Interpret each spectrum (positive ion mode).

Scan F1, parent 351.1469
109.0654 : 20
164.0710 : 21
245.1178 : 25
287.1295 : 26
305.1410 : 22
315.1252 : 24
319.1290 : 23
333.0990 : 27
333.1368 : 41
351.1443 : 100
Ion formula probably C18H23O7+. It comes off at 3.2 min.
Fragment ions: 351.1443 C18H23O7+ (precursor); 315.1252 C18H19O5+ (2 H2O lost); 305.1410 C17H21O5+ (CH2O2 lost); 287.1295 C17H19O4+ (CH2O2 + H2O lost); 245.1178 C15H17O3+; 109.0654 C7H9O+

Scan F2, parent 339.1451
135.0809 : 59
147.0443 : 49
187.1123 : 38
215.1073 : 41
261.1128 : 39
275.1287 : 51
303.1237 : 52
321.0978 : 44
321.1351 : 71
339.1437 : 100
Likely formula C17H22O7 ([M+H]+, ion C17H23O7+). It comes off at 3.2 min.
Fragment ions: 339.1437 C17H23O7+ (precursor); 321.1351 C17H21O6+ (H2O lost); 303.1237 C17H19O5+ (2 H2O lost); 275.1287 C16H19O4+ (CH2O2 + H2O lost); 261.1128 C15H17O4+ (C2H6O3 lost); 215.1073 C14H15O2+; 187.1123 C13H15O+; 147.0443 C9H7O2+; 135.0809 C9H11O+

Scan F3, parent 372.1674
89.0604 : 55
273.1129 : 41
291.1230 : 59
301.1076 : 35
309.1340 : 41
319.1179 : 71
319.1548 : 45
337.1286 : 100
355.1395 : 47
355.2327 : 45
Likely formula C17H22O8 ([M+NH4]+, ion C17H26NO8+). A better scan would help confirm this. It comes off at 3.3 min.
Fragment ions: 355.1395 C17H23O8+ (NH3 lost); 337.1286 C17H21O7+ (H2O + NH3 lost); 319.1179 C17H19O6+ (2 H2O + NH3 lost); 309.1340 C16H21O6+ (CH5NO2 lost); 301.1076 C17H17O5+ (H9NO3 lost); 291.1230 C16H19O5+ (CH7NO3 lost); 273.1129 C16H17O4+ (CH9NO4 lost); 89.0604 C4H9O2+

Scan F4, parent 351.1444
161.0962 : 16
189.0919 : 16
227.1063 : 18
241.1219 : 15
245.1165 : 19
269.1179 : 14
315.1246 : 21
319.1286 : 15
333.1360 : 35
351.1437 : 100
Ion formula probably C18H23O7+. It comes off at 3.3 min.
Fragment ions: 351.1437 C18H23O7+ (precursor); 333.1360 C18H21O6+ (H2O lost); 315.1246 C18H19O5+ (2 H2O lost); 269.1179 C17H17O3+ (CH6O4 lost); 241.1219 C16H17O2+; 227.1063 C15H15O2+; 189.0919 C12H13O2+; 161.0962 C11H13O+

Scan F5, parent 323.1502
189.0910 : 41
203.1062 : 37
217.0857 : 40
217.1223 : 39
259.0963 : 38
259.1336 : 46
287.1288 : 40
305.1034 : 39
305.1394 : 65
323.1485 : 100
Likely formula C17H22O6 ([M+H]+, ion C17H23O6+). It comes off at 3.4 min.
Fragment ions: 323.1485 C17H23O6+ (precursor); 305.1394 C17H21O5+ (H2O lost); 287.1288 C17H19O4+ (2 H2O lost); 259.1336 C16H19O3+ (CH2O2 + H2O lost); 259.0963 C15H15O4+ (C2H8O2 lost); 217.1223 C14H17O2+; 217.0857 C13H13O3+; 203.1062 C13H15O2+; 189.0910 C12H13O2+

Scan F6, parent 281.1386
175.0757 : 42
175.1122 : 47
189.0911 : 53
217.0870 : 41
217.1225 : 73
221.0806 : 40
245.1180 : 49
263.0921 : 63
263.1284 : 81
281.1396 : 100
Likely formula C15H20O5 ([M+H]+, ion C15H21O5+). It comes off at 3.4 min.
Fragment ions: 281.1396 C15H21O5+ (precursor); 263.1284 C15H19O4+ (H2O lost); 245.1180 C15H17O3+ (2 H2O lost); 221.0806 C12H13O4+ (C3H8O lost); 217.1225 C14H17O2+ (CH2O2 + H2O lost); 217.0870 C13H13O3+ (C2H8O2 lost); 189.0911 C12H13O2+ (C3H8O3 lost); 175.1122 C12H15O+; 175.0757 C11H11O2+

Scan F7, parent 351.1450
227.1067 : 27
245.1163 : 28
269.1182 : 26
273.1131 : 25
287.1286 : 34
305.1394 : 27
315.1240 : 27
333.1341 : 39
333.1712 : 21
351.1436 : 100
Ion formula probably C18H23O7+. It comes off at 3.4 min.
Fragment ions: 351.1436 C18H23O7+ (precursor); 333.1341 C18H21O6+ (H2O lost); 315.1240 C18H19O5+ (2 H2O lost); 305.1394 C17H21O5+ (CH2O2 lost); 287.1286 C17H19O4+ (CH2O2 + H2O lost); 273.1131 C16H17O4+ (C2H6O3 lost); 269.1182 C17H17O3+ (CH6O4 lost); 227.1067 C15H15O2+

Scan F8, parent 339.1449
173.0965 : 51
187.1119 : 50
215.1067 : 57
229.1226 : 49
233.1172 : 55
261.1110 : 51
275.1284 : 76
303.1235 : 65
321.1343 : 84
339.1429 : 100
Ion formula probably C17H23O7+. It comes off at 3.4 min.
Fragment ions: 339.1429 C17H23O7+ (precursor); 321.1343 C17H21O6+ (H2O lost); 303.1235 C17H19O5+ (2 H2O lost); 275.1284 C16H19O4+ (CH2O2 + H2O lost); 233.1172 C14H17O3+; 229.1226 C15H17O2+; 215.1067 C14H15O2+; 187.1119 C13H15O+; 173.0965 C12H13O+

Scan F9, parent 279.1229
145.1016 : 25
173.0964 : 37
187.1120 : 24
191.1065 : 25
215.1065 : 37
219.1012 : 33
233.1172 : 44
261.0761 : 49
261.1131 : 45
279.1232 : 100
Composition C15H19O5+; not identified further. It comes off at 3.5 min.
Fragment ions: 279.1232 C15H19O5+ (precursor); 261.1131 C15H17O4+ (H2O lost); 233.1172 C14H17O3+ (CH2O2 lost); 219.1012 C13H15O3+ (C2H4O2 lost); 215.1065 C14H15O2+ (CH2O2 + H2O lost); 191.1065 C12H15O2+ (C3H4O3 lost); 187.1120 C13H15O+ (C2H4O4 lost); 173.0964 C12H13O+; 145.1016 C11H13+

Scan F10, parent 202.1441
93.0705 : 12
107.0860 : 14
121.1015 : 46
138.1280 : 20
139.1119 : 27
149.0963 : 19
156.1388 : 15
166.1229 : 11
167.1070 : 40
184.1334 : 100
Tentatively 10-amino-10-oxodecanoic acid, NC(=O)CCCCCCCCC(=O)O (C10H19NO3, [M+H]+). Class: Fatty Acyls. It comes off at 3.5 min.
Fragment ions: 184.1334 C10H18NO2+ (H2O lost); 167.1070 C10H15O2+ (H2O + NH3 lost); 166.1229 C10H16NO+ (2 H2O lost); 156.1388 C9H18NO+ (CH2O2 lost); 149.0963 C10H13O+ (2 H2O + NH3 lost); 139.1119 C9H15O+ (CH5NO2 lost); 138.1280 C9H16N+ (CH2O2 + H2O lost); 121.1015 C9H13+ (CH7NO3 lost); 107.0860 C8H11+ (C2H9NO3 lost); 93.0705 C7H9+
Candidates for C10H19NO3 [M+H]+, with the chance of each: 10-amino-10-oxodecanoic acid, NC(=O)CCCCCCCCC(=O)O (0.61); 8-amino-3,6-dimethyl-8-oxooctanoic acid, CC(CCC(C)CC(=O)O)CC(N)=O (0.08); not listed (0.31)

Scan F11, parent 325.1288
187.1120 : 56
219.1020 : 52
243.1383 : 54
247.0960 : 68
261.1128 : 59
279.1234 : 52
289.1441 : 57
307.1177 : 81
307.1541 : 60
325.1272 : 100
Likely formula C16H20O7 ([M+H]+, ion C16H21O7+). It comes off at 3.5 min.
Fragment ions: 325.1272 C16H21O7+ (precursor); 307.1177 C16H19O6+ (H2O lost); 279.1234 C15H19O5+ (CH2O2 lost); 261.1128 C15H17O4+ (CH2O2 + H2O lost); 247.0960 C14H15O4+ (C2H6O3 lost); 219.1020 C13H15O3+; 187.1120 C13H15O+

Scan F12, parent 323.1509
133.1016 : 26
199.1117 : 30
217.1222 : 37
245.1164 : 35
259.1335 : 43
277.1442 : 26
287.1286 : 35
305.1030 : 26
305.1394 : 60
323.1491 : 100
Likely formula C17H22O6 ([M+H]+, ion C17H23O6+). It comes off at 3.5 min.
Fragment ions: 323.1491 C17H23O6+ (precursor); 305.1394 C17H21O5+ (H2O lost); 287.1286 C17H19O4+ (2 H2O lost); 277.1442 C16H21O4+ (CH2O2 lost); 259.1335 C16H19O3+ (CH2O2 + H2O lost); 217.1222 C14H17O2+; 199.1117 C14H15O+; 133.1016 C10H13+

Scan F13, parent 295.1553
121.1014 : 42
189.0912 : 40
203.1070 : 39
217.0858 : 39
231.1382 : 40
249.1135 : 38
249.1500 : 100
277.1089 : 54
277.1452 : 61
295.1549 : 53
Likely formula C16H22O5 ([M+H]+, ion C16H23O5+). It comes off at 3.6 min.
Fragment ions: 295.1549 C16H23O5+ (precursor); 277.1452 C16H21O4+ (H2O lost); 249.1500 C15H21O3+ (CH2O2 lost); 249.1135 C14H17O4+ (C2H6O lost); 231.1382 C15H19O2+ (CH2O2 + H2O lost); 217.0858 C13H13O3+ (C3H10O2 lost); 203.1070 C13H15O2+ (C3H8O3 lost); 189.0912 C12H13O2+; 121.1014 C9H13+

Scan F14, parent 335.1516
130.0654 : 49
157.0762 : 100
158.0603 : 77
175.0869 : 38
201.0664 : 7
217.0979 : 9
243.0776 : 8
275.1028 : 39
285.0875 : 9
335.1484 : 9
Probably not a sample metabolite as such: calcium adduct ion, CaC15H25N3O3+. It comes off at 3.6 min.

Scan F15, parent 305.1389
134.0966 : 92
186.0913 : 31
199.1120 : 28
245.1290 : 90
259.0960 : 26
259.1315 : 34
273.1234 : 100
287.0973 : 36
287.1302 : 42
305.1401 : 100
Ion formula probably C17H21O5+. Possibly formed in the source. It comes off at 3.6 min.

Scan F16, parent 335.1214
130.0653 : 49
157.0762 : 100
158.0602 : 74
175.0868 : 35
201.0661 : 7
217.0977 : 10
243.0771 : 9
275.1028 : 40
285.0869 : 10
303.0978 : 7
Probably not a sample metabolite as such: calcium adduct ion, CaC8H24N4O6Na+. It comes off at 3.6 min.

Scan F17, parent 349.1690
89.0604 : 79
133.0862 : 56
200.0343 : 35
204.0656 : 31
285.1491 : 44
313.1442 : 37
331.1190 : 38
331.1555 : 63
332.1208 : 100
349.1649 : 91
Small ions: 89.0604 C4H9O2+. Possible markers: 89.0604 (polyethylene glycol unit). No confident formula. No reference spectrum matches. It comes off at 3.6 min.

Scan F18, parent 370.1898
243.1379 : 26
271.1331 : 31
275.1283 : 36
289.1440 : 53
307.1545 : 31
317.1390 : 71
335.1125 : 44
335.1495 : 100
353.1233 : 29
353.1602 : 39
Probably not a sample metabolite as such: calcium adduct ion, CaC17H32NO5+. It comes off at 3.7 min.

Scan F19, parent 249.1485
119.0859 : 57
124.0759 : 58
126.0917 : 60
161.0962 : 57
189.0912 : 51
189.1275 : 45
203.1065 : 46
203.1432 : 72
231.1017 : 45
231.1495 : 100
Composition C15H21O3+; not identified further. It comes off at 3.7 min.
Fragment ions: 203.1432 C14H19O+ (CH2O2 lost); 203.1065 C13H15O2+ (C2H6O lost); 189.1275 C13H17O+ (C2H4O2 lost); 189.0912 C12H13O2+ (C3H8O lost); 161.0962 C11H13O+ (C4H8O2 lost); 119.0859 C9H11+
Candidates for C15H20O3 [M+H]+, with the chance of each: parthenolide, C=C1C(=O)OC2C1CCC(C)=CCCC1(C)OC21 (0.07); C=C1C(=O)CC2C3CCC(C(=O)O)C12C(C)(C)C3 (0.03); C=C1CCC=C(C)CCC2C(C)C(=O)OC2C1=O (0.03); not listed (0.87)

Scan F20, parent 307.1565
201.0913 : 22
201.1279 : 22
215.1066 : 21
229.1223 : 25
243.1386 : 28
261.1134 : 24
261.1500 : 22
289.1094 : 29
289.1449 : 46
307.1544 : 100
Likely formula C17H22O5 ([M+H]+, ion C17H23O5+). It comes off at 3.7 min.
Fragment ions: 307.1544 C17H23O5+ (precursor); 289.1449 C17H21O4+ (H2O lost); 261.1500 C16H21O3+ (CH2O2 lost); 261.1134 C15H17O4+ (C2H6O lost); 243.1386 C16H19O2+ (CH2O2 + H2O lost); 229.1223 C15H17O2+ (C2H6O3 lost); 215.1066 C14H15O2+ (C3H8O3 lost); 201.1279 C14H17O+; 201.0913 C13H13O2+
Candidates for C17H22O5 [M+H]+, with the chance of each: Tenulin, CC1CC2OC(=O)C3(C)C2C(OC3(C)O)C2(C)C(=O)C=CC12 (0.19); not listed (0.81)

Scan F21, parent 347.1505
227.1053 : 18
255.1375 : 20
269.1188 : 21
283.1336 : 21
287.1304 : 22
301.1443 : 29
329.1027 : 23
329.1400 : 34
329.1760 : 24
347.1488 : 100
Ion formula probably C19H23O6+. It comes off at 3.8 min.
Fragment ions: 347.1488 C19H23O6+ (precursor); 329.1400 C19H21O5+ (H2O lost); 301.1443 C18H21O4+ (CH2O2 lost); 287.1304 C17H19O4+ (C2H4O2 lost); 283.1336 C18H19O3+ (CH2O2 + H2O lost); 269.1188 C17H17O3+ (C2H6O3 lost); 255.1375 C17H19O2+ (C2H4O4 lost)

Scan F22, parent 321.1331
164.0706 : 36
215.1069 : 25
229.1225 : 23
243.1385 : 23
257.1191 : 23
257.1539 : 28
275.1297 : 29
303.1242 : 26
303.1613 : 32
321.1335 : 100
Likely formula C17H20O6 ([M+H]+, ion C17H21O6+). It comes off at 3.8 min.
Fragment ions: 321.1335 C17H21O6+ (precursor); 303.1242 C17H19O5+ (H2O lost); 275.1297 C16H19O4+ (CH2O2 lost); 257.1191 C16H17O3+ (CH2O2 + H2O lost); 243.1385 C16H19O2+ (CH2O4 lost); 229.1225 C15H17O2+ (C2H4O4 lost); 215.1069 C14H15O2+

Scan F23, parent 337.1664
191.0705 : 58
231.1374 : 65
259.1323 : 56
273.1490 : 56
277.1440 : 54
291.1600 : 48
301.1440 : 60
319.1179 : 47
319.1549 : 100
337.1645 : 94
Likely formula C18H24O6 ([M+H]+, ion C18H25O6+). A better scan would help confirm this. It comes off at 3.8 min.
Fragment ions: 337.1645 C18H25O6+ (precursor); 319.1549 C18H23O5+ (H2O lost); 301.1440 C18H21O4+ (2 H2O lost); 291.1600 C17H23O4+ (CH2O2 lost); 277.1440 C16H21O4+ (C2H4O2 lost); 273.1490 C17H21O3+ (CH2O2 + H2O lost); 259.1323 C16H19O3+ (C2H6O3 lost); 191.0705 C11H11O3+
Candidates for C18H24O6 [M+H]+, with the chance of each: COC1OC(=O)C=C2C3(C)CCCC(C)(C(C)=O)C3C(O)C3OC213 (0.05); Dihydrotetrodecamycin, CC1OC(=O)C2=C1OC1C(O)C3(O)CCCCC3C(C)(C2=O)C1C (0.05); CCCC1C2=C(CCC3=C(CC1CC)C(=O)OC3O)C(O)OC2=O (0.04); not listed (0.86)

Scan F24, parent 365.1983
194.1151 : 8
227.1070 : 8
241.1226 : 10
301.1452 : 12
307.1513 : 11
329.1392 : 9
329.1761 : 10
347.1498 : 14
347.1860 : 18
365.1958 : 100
Ion formula probably C20H29O6+. A better scan would help confirm this. It comes off at 3.8 min.
Fragment ions: 365.1958 C20H29O6+ (precursor); 347.1860 C20H27O5+ (H2O lost); 329.1761 C20H25O4+ (2 H2O lost); 301.1452 C18H21O4+ (C2H8O2 lost)

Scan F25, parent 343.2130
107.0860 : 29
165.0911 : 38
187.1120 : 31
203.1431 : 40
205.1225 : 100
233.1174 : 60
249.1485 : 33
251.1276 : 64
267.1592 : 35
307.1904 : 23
Ion formula probably C18H31O6+. It comes off at 3.8 min.
Fragment ions: 307.1904 C18H27O4+ (2 H2O lost); 267.1592 C15H23O4+ (C3H8O2 lost); 249.1485 C15H21O3+ (C3H10O3 lost); 187.1120 C13H15O+; 165.0911 C10H13O2+; 107.0860 C8H11+

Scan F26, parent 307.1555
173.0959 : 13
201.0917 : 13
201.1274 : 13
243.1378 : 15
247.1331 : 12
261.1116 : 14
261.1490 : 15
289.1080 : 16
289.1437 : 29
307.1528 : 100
No confident formula. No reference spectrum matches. It comes off at 3.8 min.

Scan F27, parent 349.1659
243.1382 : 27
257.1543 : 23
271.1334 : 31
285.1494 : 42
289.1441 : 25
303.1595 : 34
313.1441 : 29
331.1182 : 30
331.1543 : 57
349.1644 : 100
Likely formula C19H24O6 ([M+H]+, ion C19H25O6+). It comes off at 3.9 min.
Fragment ions: 349.1644 C19H25O6+ (precursor); 331.1543 C19H23O5+ (H2O lost); 313.1441 C19H21O4+ (2 H2O lost); 303.1595 C18H23O4+ (CH2O2 lost); 289.1441 C17H21O4+ (C2H4O2 lost); 285.1494 C18H21O3+ (CH2O2 + H2O lost); 271.1334 C17H19O3+ (C2H6O3 lost); 257.1543 C17H21O2+ (C2H4O4 lost); 243.1382 C16H19O2+

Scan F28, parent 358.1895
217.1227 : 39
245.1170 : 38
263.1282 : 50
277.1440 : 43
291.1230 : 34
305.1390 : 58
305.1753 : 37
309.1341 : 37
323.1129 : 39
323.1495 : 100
No confident formula. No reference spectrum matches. It comes off at 3.9 min.

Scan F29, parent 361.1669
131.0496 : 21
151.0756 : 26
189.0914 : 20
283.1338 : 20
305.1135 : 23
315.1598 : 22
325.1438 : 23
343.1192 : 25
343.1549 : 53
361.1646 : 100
Likely formula C20H24O6 ([M+H]+, ion C20H25O6+). A better scan would help confirm this. It comes off at 3.9 min.
Fragment ions: 361.1646 C20H25O6+ (precursor); 343.1549 C20H23O5+ (H2O lost); 325.1438 C20H21O4+ (2 H2O lost); 315.1598 C19H23O4+ (CH2O2 lost); 283.1338 C18H19O3+ (C2H6O3 lost); 189.0914 C12H13O2+; 151.0756 C9H11O2+; 131.0496 C9H7O+
Candidates for C20H24O6 [M+H]+, with the chance of each: Triptolide, CC(C)C12OC1C1OC13C1(C)CCC4=C(COC4=O)C1CC1OC13C2O (0.08); Quassinol, CC1=C(O)C2OC3(O)C(=O)CC(C)C4CC5OC(=O)C=C1C5(C)C2C43C (0.03); not listed (0.89)

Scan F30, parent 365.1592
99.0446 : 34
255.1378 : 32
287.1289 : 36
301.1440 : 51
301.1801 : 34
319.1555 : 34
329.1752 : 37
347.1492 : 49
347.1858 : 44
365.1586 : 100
Likely formula C19H24O7 ([M+H]+, ion C19H25O7+). It comes off at 3.9 min.
Fragment ions: 365.1586 C19H25O7+ (precursor); 347.1492 C19H23O6+ (H2O lost); 319.1555 C18H23O5+ (CH2O2 lost); 301.1440 C18H21O4+ (CH2O2 + H2O lost); 287.1289 C17H19O4+ (C2H6O3 lost); 255.1378 C17H19O2+; 99.0446 C5H7O2+

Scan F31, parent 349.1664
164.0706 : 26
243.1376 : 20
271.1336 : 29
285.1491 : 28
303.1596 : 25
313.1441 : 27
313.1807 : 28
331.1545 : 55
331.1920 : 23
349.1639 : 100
Likely formula C19H24O6 ([M+H]+, ion C19H25O6+). It comes off at 4.0 min.
Fragment ions: 349.1639 C19H25O6+ (precursor); 331.1545 C19H23O5+ (H2O lost); 313.1441 C19H21O4+ (2 H2O lost); 303.1596 C18H23O4+ (CH2O2 lost); 285.1491 C18H21O3+ (CH2O2 + H2O lost); 271.1336 C17H19O3+ (C2H6O3 lost); 243.1376 C16H19O2+

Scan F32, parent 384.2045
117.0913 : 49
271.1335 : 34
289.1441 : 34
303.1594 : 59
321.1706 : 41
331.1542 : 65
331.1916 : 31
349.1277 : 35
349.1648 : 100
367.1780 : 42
Likely formula C19H26O7 ([M+NH4]+, ion C19H30NO7+). A better scan would help confirm this. It comes off at 4.0 min.
Fragment ions: 367.1780 C19H27O7+ (NH3 lost); 349.1648 C19H25O6+ (H2O + NH3 lost); 331.1542 C19H23O5+ (2 H2O + NH3 lost); 321.1706 C18H25O5+ (CH5NO2 lost); 303.1594 C18H23O4+ (CH7NO3 lost); 289.1441 C17H21O4+ (C2H9NO3 lost); 271.1335 C17H19O3+; 117.0913 C6H13O2+

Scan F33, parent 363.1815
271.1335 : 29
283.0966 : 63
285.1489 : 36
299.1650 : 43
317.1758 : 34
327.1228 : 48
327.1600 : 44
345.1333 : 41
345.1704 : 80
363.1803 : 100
Likely formula C20H26O6 ([M+H]+, ion C20H27O6+). It comes off at 4.0 min.
Fragment ions: 363.1803 C20H27O6+ (precursor); 345.1704 C20H25O5+ (H2O lost); 327.1600 C20H23O4+ (2 H2O lost); 317.1758 C19H25O4+ (CH2O2 lost); 299.1650 C19H23O3+ (CH2O2 + H2O lost); 285.1489 C18H21O3+ (C2H6O3 lost); 283.0966 C17H15O4+ (C3H12O2 lost); 271.1335 C17H19O3+ (C3H8O3 lost)

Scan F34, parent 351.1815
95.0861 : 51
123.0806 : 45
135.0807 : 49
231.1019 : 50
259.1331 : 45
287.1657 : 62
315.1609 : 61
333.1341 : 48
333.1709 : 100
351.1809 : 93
Ion formula probably C19H27O6+. It comes off at 4.1 min.
Fragment ions: 351.1809 C19H27O6+ (precursor); 333.1709 C19H25O5+ (H2O lost); 315.1609 C19H23O4+ (2 H2O lost); 287.1657 C18H23O3+ (CH2O2 + H2O lost); 259.1331 C16H19O3+ (C3H8O3 lost); 231.1019 C14H15O3+; 135.0807 C9H11O+; 123.0806 C8H11O+; 95.0861 C7H11+

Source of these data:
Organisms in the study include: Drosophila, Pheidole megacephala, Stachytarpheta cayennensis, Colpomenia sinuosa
Acquired on: Q Exactive
This injection: latitude and longitude as deposited: 21.62 N, 158.02 W; method: C18 reverse phase, positive mode, Q Exactive; extract: methanol (100%); material: seawater dissolved organic matter
Project: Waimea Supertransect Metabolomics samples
